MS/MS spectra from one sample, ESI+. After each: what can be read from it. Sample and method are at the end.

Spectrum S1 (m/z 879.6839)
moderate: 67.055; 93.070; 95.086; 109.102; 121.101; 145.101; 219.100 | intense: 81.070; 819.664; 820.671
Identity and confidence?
Fragments with one fitting formula: 145.101 C11H13+, 109.102 C8H13+, 95.086 C7H11+, 93.070 C7H9+, 81.070 C6H9+. Eluted at 650 s.

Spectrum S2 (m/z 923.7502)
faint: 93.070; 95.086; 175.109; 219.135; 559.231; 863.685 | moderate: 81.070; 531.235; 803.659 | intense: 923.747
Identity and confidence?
Fragments with one fitting formula: 95.086 C7H11+, 93.070 C7H9+, 81.070 C6H9+. Eluted at 645 s.

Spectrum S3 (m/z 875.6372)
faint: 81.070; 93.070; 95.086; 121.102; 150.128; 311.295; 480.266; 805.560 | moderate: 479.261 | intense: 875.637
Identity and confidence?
Fragments with one fitting formula: 150.128 C10H16N+, 95.086 C7H11+, 93.070 C7H9+, 81.070 C6H9+. Eluted at 648 s.

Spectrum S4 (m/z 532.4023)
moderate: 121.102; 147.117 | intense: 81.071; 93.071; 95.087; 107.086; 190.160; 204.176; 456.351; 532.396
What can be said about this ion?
Fragments with one fitting formula: 147.117 C11H15+. Eluted at 633 s.

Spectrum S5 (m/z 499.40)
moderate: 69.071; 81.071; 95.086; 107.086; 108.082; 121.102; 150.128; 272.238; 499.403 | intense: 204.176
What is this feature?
Fragments with one fitting formula: 150.128 C10H16N+, 107.086 C8H11+, 95.086 C7H11+. Eluted at 633 s.

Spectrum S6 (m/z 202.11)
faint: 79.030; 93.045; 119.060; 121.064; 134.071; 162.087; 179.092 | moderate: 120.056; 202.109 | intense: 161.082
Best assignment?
Fragments with one fitting formula: 120.056 C6H6N3+, 93.045 C5H5N2+. Eluted at 646 s.

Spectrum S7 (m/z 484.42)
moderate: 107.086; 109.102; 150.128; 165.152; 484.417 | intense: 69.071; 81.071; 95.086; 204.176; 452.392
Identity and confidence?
Fragments with one fitting formula: 150.128 C10H16N+, 109.102 C8H13+, 107.086 C8H11+. Eluted at 633 s.

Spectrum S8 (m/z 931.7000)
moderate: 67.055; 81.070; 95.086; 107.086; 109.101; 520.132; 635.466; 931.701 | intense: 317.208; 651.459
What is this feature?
Fragments with one fitting formula: 109.101 C8H13+, 107.086 C8H11+, 95.086 C7H11+, 81.070 C6H9+, 67.055 C5H7+. Eluted at 640 s.

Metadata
Organism or sample type: Euphorbiaceae
MS platform: Q-Exactive Plus
Preparation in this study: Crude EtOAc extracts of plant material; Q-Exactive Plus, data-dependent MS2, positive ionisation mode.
Material: plant crude extract
Method: Q-Exactive Plus, ddMS2, positive mode
Extract: ethyl acetate
Setting: New Caledonia
Study: New Caledonian Euphorbiaceae part1
Repository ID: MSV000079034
